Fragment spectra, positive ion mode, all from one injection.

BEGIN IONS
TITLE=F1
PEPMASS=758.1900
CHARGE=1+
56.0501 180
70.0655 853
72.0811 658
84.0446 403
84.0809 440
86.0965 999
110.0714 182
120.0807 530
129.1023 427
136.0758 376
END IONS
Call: By mass alone: 136.0758 C8H10NO+, 129.1023 C6H13N2O+, 120.0807 C8H10N+, 110.0714 C5H8N3+, 86.0965 C5H12N+, 84.0809 C5H10N+, 84.0446 C4H6NO+, 72.0811 C4H10N+, 70.0655 C4H8N+, 56.0501 C3H6N+. Often a marker: 136.0758 (tyrosine immonium), 120.0807 (phenylalanine immonium), 110.0714 (histidine immonium); isomers are possible. RT 4.9 min.

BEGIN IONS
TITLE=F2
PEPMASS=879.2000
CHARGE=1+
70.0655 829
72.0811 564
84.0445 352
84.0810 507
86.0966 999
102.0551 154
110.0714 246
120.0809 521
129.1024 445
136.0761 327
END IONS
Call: By mass alone: 136.0761 C8H10NO+, 129.1024 C6H13N2O+, 120.0809 C8H10N+, 110.0714 C5H8N3+, 102.0551 C4H8NO2+, 86.0966 C5H12N+, 84.0810 C5H10N+, 84.0445 C4H6NO+, 72.0811 C4H10N+, 70.0655 C4H8N+. Often a marker: 136.0761 (tyrosine immonium), 120.0809 (phenylalanine immonium), 110.0714 (histidine immonium); isomers are possible. RT 5.0 min.

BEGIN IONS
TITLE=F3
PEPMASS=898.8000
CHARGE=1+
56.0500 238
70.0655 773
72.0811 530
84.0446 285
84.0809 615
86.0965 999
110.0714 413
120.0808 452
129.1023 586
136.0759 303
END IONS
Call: By mass alone: 136.0759 C8H10NO+, 129.1023 C6H13N2O+, 120.0808 C8H10N+, 110.0714 C5H8N3+, 86.0965 C5H12N+, 84.0809 C5H10N+, 84.0446 C4H6NO+, 72.0811 C4H10N+, 70.0655 C4H8N+, 56.0500 C3H6N+. Often a marker: 136.0759 (tyrosine immonium), 120.0808 (phenylalanine immonium), 110.0714 (histidine immonium); isomers are possible. RT 5.1 min.

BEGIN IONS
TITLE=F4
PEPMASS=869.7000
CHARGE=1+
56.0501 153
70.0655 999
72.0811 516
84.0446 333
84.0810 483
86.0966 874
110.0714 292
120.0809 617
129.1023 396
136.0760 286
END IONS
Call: By mass alone: 136.0760 C8H10NO+, 129.1023 C6H13N2O+, 120.0809 C8H10N+, 110.0714 C5H8N3+, 86.0966 C5H12N+, 84.0810 C5H10N+, 84.0446 C4H6NO+, 72.0811 C4H10N+, 70.0655 C4H8N+, 56.0501 C3H6N+. Often a marker: 136.0760 (tyrosine immonium), 120.0809 (phenylalanine immonium), 110.0714 (histidine immonium); isomers are possible. RT 5.1 min.

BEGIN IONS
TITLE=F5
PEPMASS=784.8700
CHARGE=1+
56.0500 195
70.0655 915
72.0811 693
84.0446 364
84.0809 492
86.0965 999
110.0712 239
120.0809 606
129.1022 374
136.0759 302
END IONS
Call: By mass alone: 136.0759 C8H10NO+, 129.1022 C6H13N2O+, 120.0809 C8H10N+, 110.0712 C5H8N3+, 86.0965 C5H12N+, 84.0809 C5H10N+, 84.0446 C4H6NO+, 72.0811 C4H10N+, 70.0655 C4H8N+, 56.0500 C3H6N+. Often a marker: 136.0759 (tyrosine immonium), 120.0809 (phenylalanine immonium), 110.0712 (histidine immonium); isomers are possible. RT 5.2 min.

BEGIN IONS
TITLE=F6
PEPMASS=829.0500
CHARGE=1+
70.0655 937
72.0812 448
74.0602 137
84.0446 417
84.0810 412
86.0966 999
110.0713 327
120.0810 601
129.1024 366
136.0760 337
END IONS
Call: By mass alone: 136.0760 C8H10NO+, 129.1024 C6H13N2O+, 120.0810 C8H10N+, 110.0713 C5H8N3+, 86.0966 C5H12N+, 84.0810 C5H10N+, 84.0446 C4H6NO+, 74.0602 C3H8NO+, 72.0812 C4H10N+, 70.0655 C4H8N+. Often a marker: 136.0760 (tyrosine immonium), 120.0810 (phenylalanine immonium), 110.0713 (histidine immonium); isomers are possible. RT 5.2 min.

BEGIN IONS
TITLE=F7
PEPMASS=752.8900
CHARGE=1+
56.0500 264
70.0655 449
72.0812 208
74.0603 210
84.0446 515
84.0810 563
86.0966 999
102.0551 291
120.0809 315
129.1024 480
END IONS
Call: By mass alone: 129.1024 C6H13N2O+, 120.0809 C8H10N+, 102.0551 C4H8NO2+, 86.0966 C5H12N+, 84.0810 C5H10N+, 84.0446 C4H6NO+, 74.0603 C3H8NO+, 72.0812 C4H10N+, 70.0655 C4H8N+, 56.0500 C3H6N+. Often a marker: 120.0809 (phenylalanine immonium), 86.0966 (leucine or isoleucine immonium), 84.0810 (lysine or pipecolate immonium); isomers are possible. RT 5.3 min.

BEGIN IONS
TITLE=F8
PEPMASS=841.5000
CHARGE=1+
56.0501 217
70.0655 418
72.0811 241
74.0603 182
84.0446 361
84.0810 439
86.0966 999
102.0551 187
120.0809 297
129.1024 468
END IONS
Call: By mass alone: 129.1024 C6H13N2O+, 120.0809 C8H10N+, 102.0551 C4H8NO2+, 86.0966 C5H12N+, 84.0810 C5H10N+, 84.0446 C4H6NO+, 74.0603 C3H8NO+, 72.0811 C4H10N+, 70.0655 C4H8N+, 56.0501 C3H6N+. Often a marker: 120.0809 (phenylalanine immonium), 86.0966 (leucine or isoleucine immonium), 84.0810 (lysine or pipecolate immonium); isomers are possible. RT 5.5 min.

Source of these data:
Organism or sample type: Mus musculus
Mass spectrometer: Q Exactive
Study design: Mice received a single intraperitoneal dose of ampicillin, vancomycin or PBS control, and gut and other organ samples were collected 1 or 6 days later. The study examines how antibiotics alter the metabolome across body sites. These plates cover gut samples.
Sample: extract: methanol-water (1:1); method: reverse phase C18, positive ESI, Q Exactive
Dataset: ABX 3D Mouse Plates 1-16
